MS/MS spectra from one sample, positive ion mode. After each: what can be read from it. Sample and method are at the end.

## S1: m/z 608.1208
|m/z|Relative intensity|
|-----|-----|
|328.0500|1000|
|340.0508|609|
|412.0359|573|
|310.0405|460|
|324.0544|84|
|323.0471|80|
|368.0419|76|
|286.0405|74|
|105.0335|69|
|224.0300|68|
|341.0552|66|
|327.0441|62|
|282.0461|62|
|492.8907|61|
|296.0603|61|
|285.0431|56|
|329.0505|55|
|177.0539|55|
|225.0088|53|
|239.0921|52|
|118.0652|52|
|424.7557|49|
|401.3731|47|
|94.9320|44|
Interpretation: Formula candidates: C24H27NNaO16+ (97% of fragment height). Low-mass fragments fit 118.0652 C8H8N+. Elutes at 85 s.

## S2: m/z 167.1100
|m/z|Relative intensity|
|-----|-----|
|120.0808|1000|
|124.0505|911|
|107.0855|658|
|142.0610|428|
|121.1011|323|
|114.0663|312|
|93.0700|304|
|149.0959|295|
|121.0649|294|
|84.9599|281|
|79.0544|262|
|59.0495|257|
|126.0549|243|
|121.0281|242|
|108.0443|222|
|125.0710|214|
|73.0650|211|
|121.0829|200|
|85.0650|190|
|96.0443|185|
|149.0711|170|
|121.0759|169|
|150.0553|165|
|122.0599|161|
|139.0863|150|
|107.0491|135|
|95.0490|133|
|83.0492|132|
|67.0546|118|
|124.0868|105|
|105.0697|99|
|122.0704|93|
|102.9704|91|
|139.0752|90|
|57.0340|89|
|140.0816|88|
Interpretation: Unknown. Elutes at 86 s.

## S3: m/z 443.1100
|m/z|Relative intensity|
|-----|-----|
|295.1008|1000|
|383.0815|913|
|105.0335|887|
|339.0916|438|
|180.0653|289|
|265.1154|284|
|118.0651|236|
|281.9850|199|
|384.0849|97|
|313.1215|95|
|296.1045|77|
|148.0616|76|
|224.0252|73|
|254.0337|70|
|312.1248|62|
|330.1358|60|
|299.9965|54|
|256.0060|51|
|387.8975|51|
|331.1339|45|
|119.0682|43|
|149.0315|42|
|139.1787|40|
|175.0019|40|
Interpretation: Low-mass fragments fit 148.0616 C6H6N5+, 118.0651 C8H8N+. Elutes at 87 s.

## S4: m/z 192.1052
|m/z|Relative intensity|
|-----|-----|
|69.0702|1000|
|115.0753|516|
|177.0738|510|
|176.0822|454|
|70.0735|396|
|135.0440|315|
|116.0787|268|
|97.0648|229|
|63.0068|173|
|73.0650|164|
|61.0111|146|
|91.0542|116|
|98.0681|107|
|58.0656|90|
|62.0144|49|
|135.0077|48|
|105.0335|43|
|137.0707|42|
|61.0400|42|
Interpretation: The ion is C8H18NO2S+. A better scan would help confirm this. Some main peaks are unassigned, so the spectrum may be mixed. Elutes at 101 s.

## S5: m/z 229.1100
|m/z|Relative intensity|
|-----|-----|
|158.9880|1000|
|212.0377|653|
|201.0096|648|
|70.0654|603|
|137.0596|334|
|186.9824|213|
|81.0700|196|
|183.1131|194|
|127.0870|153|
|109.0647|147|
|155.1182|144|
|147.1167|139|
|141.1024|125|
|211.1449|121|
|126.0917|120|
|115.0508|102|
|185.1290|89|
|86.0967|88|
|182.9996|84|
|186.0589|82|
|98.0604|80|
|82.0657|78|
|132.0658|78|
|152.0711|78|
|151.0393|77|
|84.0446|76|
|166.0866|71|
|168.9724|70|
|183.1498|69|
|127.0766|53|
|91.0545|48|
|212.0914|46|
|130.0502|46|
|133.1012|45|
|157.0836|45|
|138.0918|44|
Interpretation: Low-mass fragments fit 155.1182 C8H15N2O+, 147.1167 C11H15+, 141.1024 C7H13N2O+, 127.0870 C6H11N2O+, 126.0917 C7H12NO+, 109.0647 C7H9O+, 98.0604 C5H8NO+, 86.0967 C5H12N+, 84.0446 C4H6NO+, 82.0657 C5H8N+, 81.0700 C6H9+, 70.0654 C4H8N+. Possible markers: 70.0654 (proline immonium). Elutes at 107 s.

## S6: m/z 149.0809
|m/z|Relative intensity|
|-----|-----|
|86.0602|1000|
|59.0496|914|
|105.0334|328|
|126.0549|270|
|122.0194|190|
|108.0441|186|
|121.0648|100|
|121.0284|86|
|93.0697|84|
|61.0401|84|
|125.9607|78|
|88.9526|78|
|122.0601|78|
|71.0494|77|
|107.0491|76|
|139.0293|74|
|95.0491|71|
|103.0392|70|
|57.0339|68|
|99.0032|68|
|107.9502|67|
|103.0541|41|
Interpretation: Likely formula C6H12O4 ([M+H]+, ion C6H13O4+). Elutes at 107 s.

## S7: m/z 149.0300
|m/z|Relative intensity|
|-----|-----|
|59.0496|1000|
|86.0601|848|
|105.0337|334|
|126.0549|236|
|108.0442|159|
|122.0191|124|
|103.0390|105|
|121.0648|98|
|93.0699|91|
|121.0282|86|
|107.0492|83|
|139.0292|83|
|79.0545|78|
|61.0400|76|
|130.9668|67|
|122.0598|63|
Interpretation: Losses from the precursor: HCN to 122.0191. Low-mass fragments fit 103.0390 C4H7O3+. Elutes at 108 s.

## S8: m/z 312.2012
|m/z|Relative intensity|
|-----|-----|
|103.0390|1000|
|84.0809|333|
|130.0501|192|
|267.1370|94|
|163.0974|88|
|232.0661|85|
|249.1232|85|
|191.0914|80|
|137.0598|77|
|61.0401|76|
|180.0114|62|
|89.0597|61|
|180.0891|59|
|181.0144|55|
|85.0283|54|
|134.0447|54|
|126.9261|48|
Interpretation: Formula candidates: C13H30NO7+ (51% of fragment height). Low-mass fragments fit 103.0390 C4H7O3+, 89.0597 C4H9O2+, 85.0283 C4H5O2+, 84.0809 C5H10N+. Possible markers: 84.0809 (lysine or pipecolate immonium). Elutes at 109 s.

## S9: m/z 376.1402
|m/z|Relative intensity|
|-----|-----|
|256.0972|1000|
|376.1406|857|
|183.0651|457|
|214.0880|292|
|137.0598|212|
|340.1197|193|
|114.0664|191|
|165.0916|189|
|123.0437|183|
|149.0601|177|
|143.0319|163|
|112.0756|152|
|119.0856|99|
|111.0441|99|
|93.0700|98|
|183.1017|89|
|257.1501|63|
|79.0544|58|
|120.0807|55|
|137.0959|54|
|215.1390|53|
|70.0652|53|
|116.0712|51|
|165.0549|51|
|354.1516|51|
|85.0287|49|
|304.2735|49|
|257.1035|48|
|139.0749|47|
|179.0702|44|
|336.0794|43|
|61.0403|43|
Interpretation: Best ion formula, uncertain: C14H27NNaO7S+. Another ion of the same compound would help confirm this. Elutes at 110 s.
Peak formulas, by exact mass: 70.0652 C4H8N+; 79.0544 C6H7+; 85.0287 C4H5O2+; 93.0700 C7H9+; 111.0441 C6H7O2+; 112.0756 C6H10NO+; 119.0856 C9H11+; 120.0807 C8H10N+; 123.0437 C7H7O2+; 137.0598 C8H9O2+; 137.0959 C9H13O+; 139.0749 C8H11O2+; 143.0319 C4H8NaO4+; 149.0601 C9H9O2+; 165.0549 C9H9O3+; 165.0916 C10H13O2+; 179.0702 C10H11O3+; 183.0651 C9H11O4+; 183.1017 C10H15O3+; 214.0880 C8H17NNaO2S+; 256.0972 C10H19NNaO3S+; 376.1406 precursor

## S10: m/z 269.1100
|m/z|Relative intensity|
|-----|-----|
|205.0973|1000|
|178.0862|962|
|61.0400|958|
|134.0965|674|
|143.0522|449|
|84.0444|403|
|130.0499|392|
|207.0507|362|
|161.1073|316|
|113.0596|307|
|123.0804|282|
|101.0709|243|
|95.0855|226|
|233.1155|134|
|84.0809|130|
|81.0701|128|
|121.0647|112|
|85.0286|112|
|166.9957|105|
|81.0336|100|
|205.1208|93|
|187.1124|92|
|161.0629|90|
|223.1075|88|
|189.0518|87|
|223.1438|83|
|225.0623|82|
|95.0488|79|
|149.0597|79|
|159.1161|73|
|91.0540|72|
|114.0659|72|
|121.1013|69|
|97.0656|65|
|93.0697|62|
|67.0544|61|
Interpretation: Low-mass fragments fit 130.0499 C5H8NO3+, 113.0596 C6H9O2+, 101.0709 C4H9N2O+, 95.0488 C6H7O+, 91.0540 C7H7+, 85.0286 C4H5O2+, 84.0809 C5H10N+, 84.0444 C4H6NO+, 81.0701 C6H9+, 81.0336 C5H5O+, 67.0544 C5H7+. Possible markers: 84.0444 (glutamate or glutamine fragment). Elutes at 111 s.

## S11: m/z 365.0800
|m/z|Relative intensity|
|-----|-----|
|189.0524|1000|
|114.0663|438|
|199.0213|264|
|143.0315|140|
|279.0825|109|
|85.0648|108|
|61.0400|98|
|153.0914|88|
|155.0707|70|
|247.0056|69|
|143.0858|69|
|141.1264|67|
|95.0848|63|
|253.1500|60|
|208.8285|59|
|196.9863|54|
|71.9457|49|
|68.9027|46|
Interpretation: Low-mass fragments fit 155.0707 C8H11O3+, 153.0914 C9H13O2+, 143.0858 C11H11+, 114.0663 C4H8N3O+, 95.0848 C7H11+, 85.0648 C5H9O+. Elutes at 112 s.

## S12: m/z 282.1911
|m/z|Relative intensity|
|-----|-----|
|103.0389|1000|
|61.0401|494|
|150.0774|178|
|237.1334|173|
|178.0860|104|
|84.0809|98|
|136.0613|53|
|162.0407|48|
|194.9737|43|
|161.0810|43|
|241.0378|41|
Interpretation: Likely formula C12H24O6 ([M+NH4]+, ion C12H28NO6+). Elutes at 121 s.
Peak formulas, by exact mass: 103.0389 C4H7O3+; 237.1334 C10H21O6+

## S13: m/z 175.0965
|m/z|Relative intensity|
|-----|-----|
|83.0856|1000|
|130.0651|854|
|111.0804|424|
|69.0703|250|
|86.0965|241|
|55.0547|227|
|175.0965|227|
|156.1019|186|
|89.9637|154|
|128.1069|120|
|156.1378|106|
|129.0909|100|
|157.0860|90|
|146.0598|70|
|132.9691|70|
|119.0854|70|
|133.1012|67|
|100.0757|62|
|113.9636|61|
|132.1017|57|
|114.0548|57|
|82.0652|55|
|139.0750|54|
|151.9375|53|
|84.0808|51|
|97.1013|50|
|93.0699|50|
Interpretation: Losses from the precursor: CH2O2 + H2O to 111.0804. Low-mass fragments fit 157.0860 C8H13O3+, 130.0651 C9H8N+, 129.0909 C7H13O2+, 114.0548 C5H8NO2+, 111.0804 C7H11O+, 100.0757 C5H10NO+, 97.1013 C7H13+, 84.0808 C5H10N+, 83.0856 C6H11+, 82.0652 C5H8N+, 69.0703 C5H9+, 55.0547 C4H7+. Possible markers: 130.0651 (indole methylene). Elutes at 160 s.

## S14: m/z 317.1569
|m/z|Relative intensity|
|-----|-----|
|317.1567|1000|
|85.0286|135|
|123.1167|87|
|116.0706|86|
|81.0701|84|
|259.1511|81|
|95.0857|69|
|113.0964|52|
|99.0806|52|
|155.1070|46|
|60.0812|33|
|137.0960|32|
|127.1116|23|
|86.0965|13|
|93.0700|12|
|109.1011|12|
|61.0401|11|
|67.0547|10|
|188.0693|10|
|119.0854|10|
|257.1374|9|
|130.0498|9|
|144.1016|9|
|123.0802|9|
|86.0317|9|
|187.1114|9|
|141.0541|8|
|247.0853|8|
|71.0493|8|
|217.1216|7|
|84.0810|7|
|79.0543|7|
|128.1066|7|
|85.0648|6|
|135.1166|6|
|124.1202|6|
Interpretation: Low-mass fragments fit 155.1070 C9H15O2+, 144.1016 C7H14NO2+, 137.0960 C9H13O+, 130.0498 C5H8NO3+, 127.1116 C8H15O+, 123.1167 C9H15+, 123.0802 C8H11O+, 119.0854 C9H11+, 116.0706 C5H10NO2+, 113.0964 C7H13O+, 109.1011 C8H13+, 99.0806 C6H11O+, 95.0857 C7H11+, 93.0700 C7H9+, 86.0965 C5H12N+, 85.0286 C4H5O2+, 84.0810 C5H10N+, 81.0701 C6H9+, 71.0493 C4H7O+, 67.0547 C5H7+, 60.0812 C3H10N+. Possible markers: 85.0286 (the acylcarnitine marker). Elutes at 170 s.

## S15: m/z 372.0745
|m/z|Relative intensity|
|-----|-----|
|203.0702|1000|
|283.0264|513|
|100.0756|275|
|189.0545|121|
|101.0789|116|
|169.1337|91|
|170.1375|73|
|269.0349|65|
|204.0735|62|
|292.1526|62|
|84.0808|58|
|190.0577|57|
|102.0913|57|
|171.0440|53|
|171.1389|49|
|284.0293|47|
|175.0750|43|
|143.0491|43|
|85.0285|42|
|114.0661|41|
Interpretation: Low-mass fragments fit 169.1337 C9H17N2O+, 102.0913 C5H12NO+, 100.0756 C5H10NO+, 84.0808 C5H10N+. Elutes at 172 s.

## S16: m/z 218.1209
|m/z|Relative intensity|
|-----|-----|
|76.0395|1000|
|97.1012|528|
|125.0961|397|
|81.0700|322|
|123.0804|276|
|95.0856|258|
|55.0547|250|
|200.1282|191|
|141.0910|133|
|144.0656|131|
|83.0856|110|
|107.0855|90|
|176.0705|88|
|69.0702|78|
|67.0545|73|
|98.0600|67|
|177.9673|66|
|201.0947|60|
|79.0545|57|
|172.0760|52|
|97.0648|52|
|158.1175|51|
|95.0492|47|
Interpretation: Best ion formula, uncertain: C10H20NO2S+. A better scan would help confirm this. Elutes at 174 s.
Peak formulas, by exact mass: 55.0547 C4H7+; 67.0545 C5H7+; 69.0702 C5H9+; 76.0395 C2H6NO2+; 79.0545 C6H7+; 81.0700 C6H9+; 83.0856 C6H11+; 95.0492 C6H7O+; 95.0856 C7H11+; 97.0648 C6H9O+; 97.1012 C7H13+; 98.0600 C5H8NO+; 107.0855 C8H11+; 123.0804 C8H11O+; 125.0961 C8H13O+; 141.0910 C8H13O2+; 158.1175 C8H16NO2+; 201.0947 C10H17O2S+

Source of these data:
Sample origin: Homo sapiens
MS platform: Q Exactive
Preparation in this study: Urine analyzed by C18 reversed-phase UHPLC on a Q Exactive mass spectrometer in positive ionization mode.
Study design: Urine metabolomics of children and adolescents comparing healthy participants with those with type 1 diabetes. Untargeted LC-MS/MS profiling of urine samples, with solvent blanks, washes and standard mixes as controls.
Sample metadata: clinical group: type 1 diabetes; method: C18 RP-UHPLC positive mode, Q Exactive; material: urine
Project: SEED Grants - - Urine
Accession: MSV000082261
